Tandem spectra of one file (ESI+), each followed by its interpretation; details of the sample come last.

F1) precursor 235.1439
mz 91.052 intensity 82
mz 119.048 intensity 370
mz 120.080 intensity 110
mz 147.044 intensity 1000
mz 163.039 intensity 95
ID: Tentatively Coumaroyl putrescin, NCCCCNC(=O)C=Cc1ccc(O)cc1 (C13H18N2O2, [M+H]+). Retention 0.8 min.
Peaks:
  119.048 C8H7O+ (C5H12N2O lost)
  120.080 C8H10N+ (C5H9NO2 lost)
  147.044 C9H7O2+ (C4H12N2 lost)
Candidates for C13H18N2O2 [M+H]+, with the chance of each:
  Coumaroyl putrescin, NCCCCNC(=O)C=Cc1ccc(O)cc1 (0.57)
  something else (0.43)

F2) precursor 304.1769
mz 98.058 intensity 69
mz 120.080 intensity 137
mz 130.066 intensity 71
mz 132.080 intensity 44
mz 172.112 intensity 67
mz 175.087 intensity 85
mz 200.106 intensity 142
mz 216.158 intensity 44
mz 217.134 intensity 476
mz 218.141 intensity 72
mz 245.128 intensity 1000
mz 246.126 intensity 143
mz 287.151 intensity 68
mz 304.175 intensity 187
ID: Likely N=C(N)NCCCC1NC(=O)C(Cc2ccccc2)NC1=O or a close isomer (C15H21N5O2, [M+H]+). Likely class: Carboxylic acids and derivatives. Retention 0.8 min.
Peaks:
  120.080 C8H10N+ (C7H12N4O2 lost)
  130.066 C9H8N+ (C6H14N4O2 lost)
  132.080 C9H10N+ (C6H12N4O2 lost)
  172.112 C12H14N+ (C3H8N4O2 lost)
  175.087 C10H11N2O+ (C5H11N3O lost)
  200.106 C13H14NO+ (C2H8N4O lost)
  217.134 C13H17N2O+ (C2H5N3O lost)
  218.141 C11H16N5+ (C4H6O2 lost)
  245.128 C14H17N2O2+ (CH5N3 lost)
  287.151 C15H19N4O2+ (NH3 lost)
  304.175 C15H22N5O2+ precursor
Candidates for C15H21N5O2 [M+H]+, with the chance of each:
  N=C(N)NCCCC1NC(=O)C(Cc2ccccc2)NC1=O (0.74)
  something else (0.26)

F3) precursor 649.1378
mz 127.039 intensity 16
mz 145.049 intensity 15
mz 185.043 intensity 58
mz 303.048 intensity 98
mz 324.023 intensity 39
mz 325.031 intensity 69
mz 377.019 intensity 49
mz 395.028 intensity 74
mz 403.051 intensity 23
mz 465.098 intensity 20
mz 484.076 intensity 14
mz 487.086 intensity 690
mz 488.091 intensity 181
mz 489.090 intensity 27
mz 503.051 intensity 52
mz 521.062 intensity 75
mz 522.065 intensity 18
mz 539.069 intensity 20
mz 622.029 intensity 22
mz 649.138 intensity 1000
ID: [M+Na]+ of C27H30O17; a weak lead is q-Gal-glu, O=c1c(OC2OC(CO)C(O)C(O)C2O)c(-c2ccc(O)c(O)c2)oc2cc(OC3OC(CO)C(O)C(O)C3O)cc(O)c12 or something close to it. Likely class: Flavonoids. Retention 3.5 min.
Peaks:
  185.043 C6H10NaO5+
  303.048 C13H12NaO7+
  325.031 C15H10NaO7+
  377.019 C9H13O16+
  649.138 C27H30NaO17+ precursor
Candidates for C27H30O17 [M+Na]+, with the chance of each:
  q-Gal-glu, O=c1c(OC2OC(CO)C(O)C(O)C2O)c(-c2ccc(O)c(O)c2)oc2cc(OC3OC(CO)C(O)C(O)C3O)cc(O)c12 (0.10)
  something else (0.90)

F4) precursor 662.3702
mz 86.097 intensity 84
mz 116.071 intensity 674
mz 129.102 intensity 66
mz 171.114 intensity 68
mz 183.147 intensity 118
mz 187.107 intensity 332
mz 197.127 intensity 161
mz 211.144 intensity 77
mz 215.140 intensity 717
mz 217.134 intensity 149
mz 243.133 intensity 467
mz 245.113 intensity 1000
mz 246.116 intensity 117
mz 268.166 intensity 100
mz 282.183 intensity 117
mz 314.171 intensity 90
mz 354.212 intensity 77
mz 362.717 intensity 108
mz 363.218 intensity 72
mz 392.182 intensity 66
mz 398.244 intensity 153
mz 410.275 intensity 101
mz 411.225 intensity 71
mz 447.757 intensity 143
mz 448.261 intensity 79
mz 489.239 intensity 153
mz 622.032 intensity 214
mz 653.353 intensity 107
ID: Small ions: 116.071 C5H10NO2+. Retention 3.7 min.

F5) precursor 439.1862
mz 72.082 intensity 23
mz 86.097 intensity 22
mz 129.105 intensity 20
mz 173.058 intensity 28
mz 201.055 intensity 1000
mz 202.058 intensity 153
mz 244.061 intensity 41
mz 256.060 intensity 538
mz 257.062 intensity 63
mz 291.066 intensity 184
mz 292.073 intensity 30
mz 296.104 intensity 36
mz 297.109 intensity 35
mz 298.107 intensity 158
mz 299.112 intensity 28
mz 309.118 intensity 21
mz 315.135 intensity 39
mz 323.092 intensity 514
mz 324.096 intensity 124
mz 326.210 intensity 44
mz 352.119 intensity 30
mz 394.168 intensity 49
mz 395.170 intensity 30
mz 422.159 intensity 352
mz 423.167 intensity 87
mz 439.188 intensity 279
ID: Ion C24H27N2O6+, likely [M+H]+ of C24H26N2O6; structure open. Retention 3.8 min.
Peaks:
  201.055 C12H9O3+
  244.061 C13H10NO4+ (C11H17NO2 lost)
  256.060 C14H10NO4+ (C10H17NO2 lost)
  291.066 C18H11O4+ (C6H16N2O2 lost)
  298.107 C17H16NO4+ (C7H11NO2 lost)
  323.092 C19H15O5+ (C5H12N2O lost)
  422.159 C24H24NO6+ (NH3 lost)
  439.188 C24H27N2O6+ precursor

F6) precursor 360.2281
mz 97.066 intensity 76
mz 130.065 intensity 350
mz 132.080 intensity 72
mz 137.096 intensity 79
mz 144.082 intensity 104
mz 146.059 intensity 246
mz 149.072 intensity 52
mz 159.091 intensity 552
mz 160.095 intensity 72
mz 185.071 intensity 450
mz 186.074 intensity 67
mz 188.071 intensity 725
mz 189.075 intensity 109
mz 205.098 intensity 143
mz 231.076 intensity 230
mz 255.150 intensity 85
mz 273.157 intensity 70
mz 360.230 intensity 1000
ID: Small ions: 159.091 C10H11N2+, 137.096 C9H13O+, 132.080 C9H10N+, 130.065 C9H8N+. Often a marker: 159.091 (tryptophan immonium), 130.065 (indole methylene); isomers are possible. Tentative formulas, best first: C16H36NNaO4P+ (77% of fragment height). Retention 3.8 min.

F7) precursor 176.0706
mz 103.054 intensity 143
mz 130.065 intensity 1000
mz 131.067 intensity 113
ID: Likely Indole-3-acetic acid, O=C(O)Cc1c[nH]c2ccccc12 (C10H9NO2, [M+H]+). Retention 3.9 min.
Peaks:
  103.054 C8H7+ (C2H3NO2 lost)
  130.065 C9H8N+ indolylmethyl (quinolinium)
Candidates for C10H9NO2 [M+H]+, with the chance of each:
  Indole-3-acetic acid, O=C(O)Cc1c[nH]c2ccccc12 (0.71)
  something else (0.29)

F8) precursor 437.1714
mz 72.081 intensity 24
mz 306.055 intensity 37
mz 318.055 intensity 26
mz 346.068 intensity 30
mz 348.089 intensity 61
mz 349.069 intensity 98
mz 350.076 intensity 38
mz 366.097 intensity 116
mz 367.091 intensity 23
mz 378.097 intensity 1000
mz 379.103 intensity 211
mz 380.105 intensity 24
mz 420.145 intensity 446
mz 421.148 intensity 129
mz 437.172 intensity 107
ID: Losses from the precursor: NH3 to 420.145, C3H9N to 378.097. Tentative formulas, best first: C24H25N2O6+ (70% of fragment height); C16H29N4O8S+ (77% of fragment height). Under C24H25N2O6+: fragment formulas: 420.145 C24H22NO6+, 378.097 C21H16NO6+, 366.097 C20H16NO6+, 349.069 C20H13O6+. Retention 4.2 min.

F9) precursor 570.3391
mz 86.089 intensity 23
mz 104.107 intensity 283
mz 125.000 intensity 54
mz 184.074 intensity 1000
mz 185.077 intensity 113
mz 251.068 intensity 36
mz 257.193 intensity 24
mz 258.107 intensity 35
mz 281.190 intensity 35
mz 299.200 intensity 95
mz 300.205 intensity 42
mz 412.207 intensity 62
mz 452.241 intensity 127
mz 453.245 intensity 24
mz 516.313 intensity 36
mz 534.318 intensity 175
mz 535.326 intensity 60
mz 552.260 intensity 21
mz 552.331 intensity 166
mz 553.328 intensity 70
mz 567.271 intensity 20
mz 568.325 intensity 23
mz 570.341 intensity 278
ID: Tentatively the lipid LPC 18:1;O3 (C26H52NO10P, [M+H]+). Retention 4.6 min.
Peaks:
  104.107 C5H14NO+
  125.000 C2H6O4P+
  184.074 C5H15NO4P+
  299.200 C20H27O2+
  412.207 C17H35NO8P+ (C9H18O2 lost)
  452.241 C20H39NO8P+ (C6H14O2 lost)
  534.318 C26H49NO8P+ (2 H2O lost)
  552.331 C26H51NO9P+ (H2O lost)
  570.341 C26H53NO10P+ precursor

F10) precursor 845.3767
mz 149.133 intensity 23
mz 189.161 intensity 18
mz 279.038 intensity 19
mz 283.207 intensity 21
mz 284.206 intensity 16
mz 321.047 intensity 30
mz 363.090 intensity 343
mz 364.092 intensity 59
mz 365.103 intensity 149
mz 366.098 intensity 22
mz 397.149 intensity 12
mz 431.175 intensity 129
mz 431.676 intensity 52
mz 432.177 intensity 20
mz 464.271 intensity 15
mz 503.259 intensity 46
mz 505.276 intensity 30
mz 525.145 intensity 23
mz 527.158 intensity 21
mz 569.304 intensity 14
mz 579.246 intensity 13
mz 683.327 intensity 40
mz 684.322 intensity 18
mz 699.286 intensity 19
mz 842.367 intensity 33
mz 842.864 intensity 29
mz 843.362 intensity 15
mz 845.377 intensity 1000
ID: Best ion formula, uncertain: C38H62NaO19+. Retention 4.6 min.
Peaks:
  149.133 C11H17+
  363.090 C12H20NaO11+
  365.103 C12H22NaO11+
  503.259 C26H40NaO8+
  505.276 C26H42NaO8+
  699.286 C31H48NaO16+ (C7H14O3 lost)
  845.377 C38H62NaO19+ precursor

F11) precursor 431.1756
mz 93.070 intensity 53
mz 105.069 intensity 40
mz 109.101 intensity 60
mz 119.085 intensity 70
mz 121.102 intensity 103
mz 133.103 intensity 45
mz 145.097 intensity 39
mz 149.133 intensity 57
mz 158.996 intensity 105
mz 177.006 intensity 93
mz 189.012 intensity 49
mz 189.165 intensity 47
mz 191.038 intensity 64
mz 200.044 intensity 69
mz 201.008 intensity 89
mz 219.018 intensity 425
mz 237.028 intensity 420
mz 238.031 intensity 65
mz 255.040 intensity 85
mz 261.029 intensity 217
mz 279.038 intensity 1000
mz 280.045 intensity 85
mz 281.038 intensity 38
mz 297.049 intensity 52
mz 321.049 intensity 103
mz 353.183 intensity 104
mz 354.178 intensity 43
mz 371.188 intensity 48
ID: Small ions: 149.133 C11H17+, 109.101 C8H13+, 93.070 C7H9+. Retention 4.6 min.

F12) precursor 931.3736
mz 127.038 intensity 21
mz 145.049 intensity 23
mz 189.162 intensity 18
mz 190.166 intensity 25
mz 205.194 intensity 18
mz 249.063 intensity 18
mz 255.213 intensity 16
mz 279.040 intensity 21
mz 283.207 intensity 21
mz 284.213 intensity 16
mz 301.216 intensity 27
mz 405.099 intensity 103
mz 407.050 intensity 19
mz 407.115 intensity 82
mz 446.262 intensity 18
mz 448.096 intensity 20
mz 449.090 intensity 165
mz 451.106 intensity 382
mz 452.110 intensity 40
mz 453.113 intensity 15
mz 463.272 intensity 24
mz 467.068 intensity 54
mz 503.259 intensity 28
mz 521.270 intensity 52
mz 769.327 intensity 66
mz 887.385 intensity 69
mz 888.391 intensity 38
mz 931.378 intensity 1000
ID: Best ion formula, uncertain: C41H64NaO22+. Retention 4.7 min.
Peaks:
  145.049 C6H9O4+
  205.194 C15H25+
  301.216 C20H29O2+
  405.099 C14H22NaO12+
  407.115 C14H24NaO12+
  451.106 C15H24NaO14+
  521.270 C26H42NaO9+
  887.385 C40H64NaO20+ (CO2 lost)
  931.378 C41H64NaO22+ precursor

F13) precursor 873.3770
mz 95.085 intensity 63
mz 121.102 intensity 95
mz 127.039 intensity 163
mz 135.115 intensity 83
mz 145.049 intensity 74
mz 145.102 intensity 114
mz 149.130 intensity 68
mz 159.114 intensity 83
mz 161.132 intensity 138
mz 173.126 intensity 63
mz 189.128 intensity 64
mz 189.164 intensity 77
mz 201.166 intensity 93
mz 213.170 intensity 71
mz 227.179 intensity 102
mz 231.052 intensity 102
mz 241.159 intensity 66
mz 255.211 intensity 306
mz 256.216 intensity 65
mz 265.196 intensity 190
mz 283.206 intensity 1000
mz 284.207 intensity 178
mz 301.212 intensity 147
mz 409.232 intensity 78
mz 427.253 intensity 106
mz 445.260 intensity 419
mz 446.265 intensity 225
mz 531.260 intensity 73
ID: Best ion formula, uncertain: C41H61O20+. Retention 4.7 min.
Peaks:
  95.085 C7H11+
  121.102 C9H13+
  127.039 C6H7O3+
  145.049 C6H9O4+
  145.102 C11H13+
  161.132 C12H17+
  189.164 C14H21+
  227.179 C17H23+
  241.159 C17H21O+
  255.211 C19H27+
  265.196 C20H25+
  283.206 C20H27O+
  427.253 C19H39O10+
  445.260 C26H37O6+
  446.265 C26H38O6+•
  531.260 C29H39O9+

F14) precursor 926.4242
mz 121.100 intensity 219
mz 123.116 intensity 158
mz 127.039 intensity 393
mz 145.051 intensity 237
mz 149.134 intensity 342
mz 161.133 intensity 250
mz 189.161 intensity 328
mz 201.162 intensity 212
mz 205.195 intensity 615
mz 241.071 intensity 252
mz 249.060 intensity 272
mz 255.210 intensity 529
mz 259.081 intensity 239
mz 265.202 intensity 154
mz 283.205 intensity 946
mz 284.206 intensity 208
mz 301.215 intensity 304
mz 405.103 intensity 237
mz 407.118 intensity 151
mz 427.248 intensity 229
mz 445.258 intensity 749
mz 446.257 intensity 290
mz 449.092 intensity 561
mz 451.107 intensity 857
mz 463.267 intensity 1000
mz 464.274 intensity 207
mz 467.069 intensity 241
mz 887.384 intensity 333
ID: Best ion formula, uncertain: C41H68NO22+. Retention 4.7 min.
Peaks:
  123.116 C9H15+
  127.039 C6H7O3+
  161.133 C12H17+
  205.195 C15H25+
  241.071 C11H13O6+
  249.060 C9H13O8+
  255.210 C19H27+
  259.081 C11H15O7+
  265.202 C13H29O5+
  283.205 C20H27O+
  301.215 C20H29O2+
  405.103 C16H21O12+
  407.118 C16H23O12+
  427.248 C26H35O5+
  445.258 C26H37O6+
  449.092 C17H21O14+
  451.107 C17H23O14+
  463.267 C26H39O7+

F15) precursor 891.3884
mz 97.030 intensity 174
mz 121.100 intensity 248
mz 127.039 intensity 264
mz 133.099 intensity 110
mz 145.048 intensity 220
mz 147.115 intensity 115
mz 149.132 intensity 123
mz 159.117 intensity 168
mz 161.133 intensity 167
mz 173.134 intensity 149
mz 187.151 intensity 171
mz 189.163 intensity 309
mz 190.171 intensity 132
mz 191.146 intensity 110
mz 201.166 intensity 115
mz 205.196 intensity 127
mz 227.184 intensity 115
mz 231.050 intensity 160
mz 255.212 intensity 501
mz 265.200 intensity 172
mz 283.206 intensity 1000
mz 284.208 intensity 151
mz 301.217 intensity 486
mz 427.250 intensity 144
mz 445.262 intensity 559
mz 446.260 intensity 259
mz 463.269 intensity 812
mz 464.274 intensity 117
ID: [M+H]+ of C41H62O21; a weak lead is C=C1CC23CCC4C(C)(C(=O)OC5OC(COC(=O)CC(=O)O)C(O)C(O)C5O)CCCC4(C)C2CCC1(OC1OC(CO)C(O)C(O)C1OC1OC(CO)C(O)C(O)C1O)C3 or something close to it. Likely class: Prenol lipids. Retention 4.7 min.
Peaks:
  121.100 C9H13+
  127.039 C6H7O3+
  145.048 C6H9O4+
  149.132 C11H17+
  159.117 C12H15+
  161.133 C12H17+
  189.163 C14H21+
  190.171 C14H22+•
  231.050 C9H11O7+
  265.200 C13H29O5+
  283.206 C20H27O+
  301.217 C20H29O2+
  445.262 C19H41O11+
  446.260 C33H34O+•
  463.269 C26H39O7+
Candidates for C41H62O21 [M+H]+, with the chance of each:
  C=C1CC23CCC4C(C)(C(=O)OC5OC(COC(=O)CC(=O)O)C(O)C(O)C5O)CCCC4(C)C2CCC1(OC1OC(CO)C(O)C(O)C1OC1OC(CO)C(O)C(O)C1O)C3 (0.17)
  C=C1CC23CCC4C(C)(C(=O)OC5OC(CO)C(O)C(O)C5O)CCCC4(C)C2CCC1(OC1OC(CO)C(O)C(O)C1OC1OC(COC(=O)CC(=O)O)C(O)C(O)C1O)C3 (0.08)
  something else (0.75)

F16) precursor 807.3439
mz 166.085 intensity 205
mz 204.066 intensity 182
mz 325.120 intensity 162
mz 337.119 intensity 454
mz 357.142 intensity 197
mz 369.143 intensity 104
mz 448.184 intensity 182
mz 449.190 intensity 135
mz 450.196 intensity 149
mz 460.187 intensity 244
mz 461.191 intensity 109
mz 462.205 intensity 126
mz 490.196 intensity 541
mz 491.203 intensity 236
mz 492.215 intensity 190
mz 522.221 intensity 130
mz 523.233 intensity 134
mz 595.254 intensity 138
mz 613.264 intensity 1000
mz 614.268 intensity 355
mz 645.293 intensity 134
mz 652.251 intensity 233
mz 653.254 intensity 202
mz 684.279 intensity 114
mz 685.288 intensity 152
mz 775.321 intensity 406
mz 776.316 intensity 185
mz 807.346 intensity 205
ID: [M+H]+ of C41H50N4O13; a weak lead is C=CC1=C(C)C(Cc2[nH]c(C3c4[nH]c(Cc5[nH]c(C=O)c(C)c5CCOC5OC(CO)C(O)C(O)C5O)c(C)c4C(=O)C3C(=O)OC)c(CCC(=O)O)c2C)NC1=O or something close to it. Likely class: Tetrapyrroles and derivatives. Retention 4.8 min.
Peaks:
  166.085 C7H10N4O+•
  204.066 C11H10NO3+
  325.120 C21H15N3O+•
  369.143 C20H21N2O5+
  449.190 C22H29N2O8+
  450.196 C19H32NO11+
  460.187 C26H26N3O5+
  462.205 C31H28NO3+
  490.196 C27H28N3O6+
  491.203 C24H31N2O9+
  522.221 C28H32N3O7+
  645.293 C35H41N4O8+ (C6H10O5 lost)
  653.254 C33H39N3O11+•
  775.321 C40H47N4O12+ (CH4O lost)
  807.346 C41H51N4O13+ precursor
Candidates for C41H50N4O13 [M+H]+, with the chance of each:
  C=CC1=C(C)C(Cc2[nH]c(C3c4[nH]c(Cc5[nH]c(C=O)c(C)c5CCOC5OC(CO)C(O)C(O)C5O)c(C)c4C(=O)C3C(=O)OC)c(CCC(=O)O)c2C)NC1=O (0.62)
  something else (0.38)

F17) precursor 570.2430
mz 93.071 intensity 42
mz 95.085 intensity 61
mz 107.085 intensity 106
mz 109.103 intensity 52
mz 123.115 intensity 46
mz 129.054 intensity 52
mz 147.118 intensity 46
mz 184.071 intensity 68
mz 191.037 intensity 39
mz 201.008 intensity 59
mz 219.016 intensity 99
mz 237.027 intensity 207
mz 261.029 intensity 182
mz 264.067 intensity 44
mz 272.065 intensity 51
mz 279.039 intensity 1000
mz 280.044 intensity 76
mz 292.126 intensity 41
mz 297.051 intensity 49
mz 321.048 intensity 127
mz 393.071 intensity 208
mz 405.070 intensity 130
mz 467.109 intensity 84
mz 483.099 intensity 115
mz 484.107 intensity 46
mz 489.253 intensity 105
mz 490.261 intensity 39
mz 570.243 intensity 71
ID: Small ions: 107.085 C8H11+, 95.085 C7H11+. Retention 4.8 min.

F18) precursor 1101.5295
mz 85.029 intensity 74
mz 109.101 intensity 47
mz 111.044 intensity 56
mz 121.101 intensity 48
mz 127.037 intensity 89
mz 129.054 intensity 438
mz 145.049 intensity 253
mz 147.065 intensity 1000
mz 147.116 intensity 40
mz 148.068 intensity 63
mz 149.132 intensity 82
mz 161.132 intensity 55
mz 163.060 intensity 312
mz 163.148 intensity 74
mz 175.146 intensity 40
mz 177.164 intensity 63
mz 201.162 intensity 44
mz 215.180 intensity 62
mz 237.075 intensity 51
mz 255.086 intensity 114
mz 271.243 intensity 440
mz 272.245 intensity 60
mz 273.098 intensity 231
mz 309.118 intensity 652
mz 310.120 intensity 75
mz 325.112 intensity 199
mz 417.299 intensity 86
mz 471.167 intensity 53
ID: [M+H]+ of C50H84O26; a weak lead is C=CC(C)(CCC=C(C)CCC=C(C)CCC=C(C)COC1OC(COC2OC(C)C(O)C(O)C2O)C(O)C(O)C1OC1OC(CO)C(O)C(O)C1O)OC1OC(CO)C(OC2OC(CO)C(O)C(O)C2O)C(O)C1O or something close to it. Likely class: Prenol lipids. Retention 4.8 min.
Peaks:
  85.029 C4H5O2+
  109.101 C8H13+
  111.044 C6H7O2+
  121.101 C9H13+
  129.054 C6H9O3+
  145.049 C6H9O4+
  147.065 C6H11O4+
  149.132 C11H17+
  161.132 C12H17+
  163.060 C6H11O5+
  163.148 C12H19+
  177.164 C13H21+
  215.180 C16H23+
  237.075 C12H13O5+
  255.086 C12H15O6+
  271.243 C20H31+
  273.098 C12H17O7+
  309.118 C12H21O9+
  325.112 C12H21O10+
  417.299 C26H41O4+
Candidates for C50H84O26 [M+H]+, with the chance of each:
  C=CC(C)(CCC=C(C)CCC=C(C)CCC=C(C)COC1OC(COC2OC(C)C(O)C(O)C2O)C(O)C(O)C1OC1OC(CO)C(O)C(O)C1O)OC1OC(CO)C(O)C(O)C1OC1OC(CO)C(O)C(O)C1O (0.20)
  Capsianoside III, C=CC(C)(CCC=C(C)CCC=C(C)CCC=C(C)COC1OC(CO)C(O)C(O)C1OC1OC(COC2OC(C)C(O)C(O)C2O)C(O)C(O)C1O)OC1OC(CO)C(O)C(O)C1OC1OC(CO)C(O)C(O)C1O (0.17)
  C=CC(C)(CCC=C(C)CCC=C(C)CCC=C(C)COC1OC(COC2OC(C)C(O)C(O)C2O)C(O)C(O)C1OC1OC(CO)C(O)C(O)C1O)OC1OC(CO)C(OC2OC(CO)C(O)C(O)C2O)C(O)C1O (0.05)
  C=CC(C)(CCC=C(C)CCC=C(C)C(O)CC=C(C)COC1OC(COC2OC(C)C(O)C(O)C2O)C(OC2OC(C)C(O)C(O)C2O)C(O)C1O)OC1OC(CO)C(O)C(O)C1OC1OC(CO)C(O)C(O)C1O (0.04)
  something else (0.54)

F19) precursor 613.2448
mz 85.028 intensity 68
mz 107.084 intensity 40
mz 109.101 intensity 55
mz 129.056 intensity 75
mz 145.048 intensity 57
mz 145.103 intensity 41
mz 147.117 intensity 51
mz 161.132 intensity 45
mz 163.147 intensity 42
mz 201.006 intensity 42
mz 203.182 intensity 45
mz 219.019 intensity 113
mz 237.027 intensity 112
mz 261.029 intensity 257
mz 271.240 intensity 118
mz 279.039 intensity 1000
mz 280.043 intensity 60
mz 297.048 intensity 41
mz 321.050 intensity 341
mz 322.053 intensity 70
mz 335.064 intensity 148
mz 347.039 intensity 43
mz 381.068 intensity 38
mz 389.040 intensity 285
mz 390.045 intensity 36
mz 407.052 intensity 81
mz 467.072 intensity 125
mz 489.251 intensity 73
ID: Small ions: 147.117 C11H15+, 109.101 C8H13+, 85.028 C4H5O2+. Retention 4.8 min.

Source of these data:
Source given for the study: food metagenome
Instrument: maXis
Preparation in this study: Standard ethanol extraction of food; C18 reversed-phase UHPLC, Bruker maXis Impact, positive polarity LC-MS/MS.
Material: Spanish_rice_fat_added_in_cooking
Method: C18 RP-UHPLC, maXis Impact, positive LC-MS/MS
Extract: ethanol
Dataset: GFOP - Food - Plate13 complex
Tags: Global FoodOmics, GFOP, food, complex foods, metabolome, microbiome
Accession: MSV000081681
